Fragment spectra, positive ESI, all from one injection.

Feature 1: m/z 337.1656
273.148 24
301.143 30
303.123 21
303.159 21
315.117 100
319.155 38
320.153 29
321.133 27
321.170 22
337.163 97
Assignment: Unknown. It comes off at 5.4 min.

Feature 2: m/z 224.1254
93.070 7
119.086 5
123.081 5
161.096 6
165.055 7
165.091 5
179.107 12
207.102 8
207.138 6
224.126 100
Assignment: No annotation. It comes off at 5.6 min.

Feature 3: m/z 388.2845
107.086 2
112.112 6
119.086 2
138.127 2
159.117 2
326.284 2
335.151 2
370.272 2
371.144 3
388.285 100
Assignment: Small ions: 159.117 C12H15+, 138.127 C9H16N+, 119.086 C9H11+, 112.112 C7H14N+, 107.086 C8H11+. It comes off at 5.5 min.

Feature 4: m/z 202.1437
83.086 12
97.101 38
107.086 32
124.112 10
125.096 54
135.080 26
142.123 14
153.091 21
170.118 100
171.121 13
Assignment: Small ions: 124.112 C8H14N+, 97.101 C7H13+, 83.086 C6H11+. It comes off at 5.6 min.

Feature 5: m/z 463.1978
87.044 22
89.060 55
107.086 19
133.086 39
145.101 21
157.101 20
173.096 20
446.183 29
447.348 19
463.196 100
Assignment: Small ions: 157.101 C12H13+, 145.101 C11H13+, 107.086 C8H11+, 89.060 C4H9O2+, 87.044 C4H7O2+. Commonly read as 89.060 (polyethylene glycol unit), though other structures fit. It comes off at 5.7 min.

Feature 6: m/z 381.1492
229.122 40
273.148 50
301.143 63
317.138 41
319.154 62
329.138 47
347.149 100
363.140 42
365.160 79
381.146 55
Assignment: Not annotated. It comes off at 5.4 min.

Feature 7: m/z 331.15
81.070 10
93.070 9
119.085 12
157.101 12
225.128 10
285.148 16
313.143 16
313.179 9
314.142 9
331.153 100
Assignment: Small ions: 157.101 C12H13+, 119.085 C9H11+, 93.070 C7H9+, 81.070 C6H9+. It comes off at 5.7 min.

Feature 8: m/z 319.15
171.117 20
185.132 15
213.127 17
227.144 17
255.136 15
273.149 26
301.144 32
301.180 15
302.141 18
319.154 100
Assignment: Unknown. It comes off at 5.7 min.

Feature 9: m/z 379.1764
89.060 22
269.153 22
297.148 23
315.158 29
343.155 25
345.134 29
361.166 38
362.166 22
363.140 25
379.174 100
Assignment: Probably not a sample metabolite as such: calcium adduct ion, CaC16H34NO4Cl+. Estimated probability 0.66. It comes off at 5.5 min.

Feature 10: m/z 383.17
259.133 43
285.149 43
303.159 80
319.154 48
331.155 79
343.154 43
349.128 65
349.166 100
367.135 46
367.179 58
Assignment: No annotation. It comes off at 5.7 min.

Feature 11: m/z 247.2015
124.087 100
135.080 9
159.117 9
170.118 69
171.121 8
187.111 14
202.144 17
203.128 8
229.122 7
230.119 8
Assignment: Unknown. It comes off at 5.6 min.

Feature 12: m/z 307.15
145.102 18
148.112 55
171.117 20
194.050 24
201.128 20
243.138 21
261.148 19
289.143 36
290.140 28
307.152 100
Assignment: Small ions: 171.117 C13H15+, 145.102 C11H13+. It comes off at 5.6 min.

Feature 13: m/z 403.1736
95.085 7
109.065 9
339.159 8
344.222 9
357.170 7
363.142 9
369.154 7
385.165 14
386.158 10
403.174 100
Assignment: Small ions: 109.065 C7H9O+, 95.085 C7H11+. It comes off at 5.7 min.

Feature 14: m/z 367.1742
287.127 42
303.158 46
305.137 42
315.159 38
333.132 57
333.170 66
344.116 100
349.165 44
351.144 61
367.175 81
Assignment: Not annotated. It comes off at 5.7 min.

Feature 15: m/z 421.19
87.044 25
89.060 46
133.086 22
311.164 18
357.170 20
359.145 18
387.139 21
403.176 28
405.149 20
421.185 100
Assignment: Small ions: 89.060 C4H9O2+, 87.044 C4H7O2+. Commonly read as 89.060 (polyethylene glycol unit), though other structures fit. It comes off at 5.8 min.

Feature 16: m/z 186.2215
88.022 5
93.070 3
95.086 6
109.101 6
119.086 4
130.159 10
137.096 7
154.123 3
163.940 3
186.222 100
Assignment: Small ions: 130.159 C8H20N+. It comes off at 5.7 min.

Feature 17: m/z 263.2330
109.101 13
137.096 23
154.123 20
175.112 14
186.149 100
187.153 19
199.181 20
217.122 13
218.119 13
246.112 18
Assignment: Not annotated. It comes off at 5.8 min.

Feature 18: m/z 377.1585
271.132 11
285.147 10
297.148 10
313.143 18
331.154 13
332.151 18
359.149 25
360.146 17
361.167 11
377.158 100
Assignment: Not annotated. It comes off at 5.3 min.

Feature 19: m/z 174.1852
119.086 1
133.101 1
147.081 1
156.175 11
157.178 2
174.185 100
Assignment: Small ions: 156.175 C10H22N+. It comes off at 5.5 min.

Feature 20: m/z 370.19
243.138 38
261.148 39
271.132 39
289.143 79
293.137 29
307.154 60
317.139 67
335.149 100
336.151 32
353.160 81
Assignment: Probably not a sample metabolite as such: calcium adduct ion, CaC17H32NO5+. Estimated probability 0.62. It comes off at 5.6 min.

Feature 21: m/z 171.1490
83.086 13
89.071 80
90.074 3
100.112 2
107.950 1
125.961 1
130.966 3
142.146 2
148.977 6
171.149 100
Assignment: Small ions: 89.071 C3H9N2O+, 83.086 C6H11+. It comes off at 5.4 min.

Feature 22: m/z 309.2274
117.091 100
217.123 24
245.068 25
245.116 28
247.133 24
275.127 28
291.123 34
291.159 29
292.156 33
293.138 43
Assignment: Unknown. It comes off at 5.4 min.

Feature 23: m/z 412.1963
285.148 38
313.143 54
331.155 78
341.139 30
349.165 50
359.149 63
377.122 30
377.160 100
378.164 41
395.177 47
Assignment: No annotation. It comes off at 5.3 min.

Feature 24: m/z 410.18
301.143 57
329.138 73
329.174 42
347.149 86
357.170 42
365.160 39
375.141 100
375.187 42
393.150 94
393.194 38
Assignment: No annotation. It comes off at 5.6 min.

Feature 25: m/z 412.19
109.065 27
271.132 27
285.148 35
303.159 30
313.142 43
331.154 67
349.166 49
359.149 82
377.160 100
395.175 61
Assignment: Unassigned. It comes off at 5.7 min.

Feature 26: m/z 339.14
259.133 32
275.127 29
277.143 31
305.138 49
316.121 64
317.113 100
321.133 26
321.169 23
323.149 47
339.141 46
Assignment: Unknown. It comes off at 5.6 min.

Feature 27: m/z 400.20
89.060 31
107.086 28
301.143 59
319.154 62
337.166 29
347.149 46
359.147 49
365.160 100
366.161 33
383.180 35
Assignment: Small ions: 107.086 C8H11+, 89.060 C4H9O2+. Commonly read as 89.060 (polyethylene glycol unit), though other structures fit. It comes off at 5.8 min.

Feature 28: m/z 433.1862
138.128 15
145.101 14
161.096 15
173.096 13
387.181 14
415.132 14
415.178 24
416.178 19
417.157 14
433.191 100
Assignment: Small ions: 145.101 C11H13+, 138.128 C9H16N+. It comes off at 5.4 min.

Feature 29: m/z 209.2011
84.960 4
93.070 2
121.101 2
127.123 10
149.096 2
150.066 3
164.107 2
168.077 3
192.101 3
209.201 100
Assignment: Small ions: 127.123 C7H15N2+, 121.101 C9H13+, 93.070 C7H9+. It comes off at 5.5 min.

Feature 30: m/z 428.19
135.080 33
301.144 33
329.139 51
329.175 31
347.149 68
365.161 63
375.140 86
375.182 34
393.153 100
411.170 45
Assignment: No annotation. It comes off at 5.6 min.

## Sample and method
Source given for the study: environmental samples
MS platform: Q Exactive
Preparation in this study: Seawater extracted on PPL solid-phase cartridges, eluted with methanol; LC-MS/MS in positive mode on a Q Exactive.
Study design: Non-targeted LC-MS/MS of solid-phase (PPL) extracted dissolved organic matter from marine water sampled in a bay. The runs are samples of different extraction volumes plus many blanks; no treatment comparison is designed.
Material: seawater dissolved organic matter
Extract: PPL solid-phase extraction
Method: positive mode
Data set: Marine DOM Hawaii K-Bay Survey
Repository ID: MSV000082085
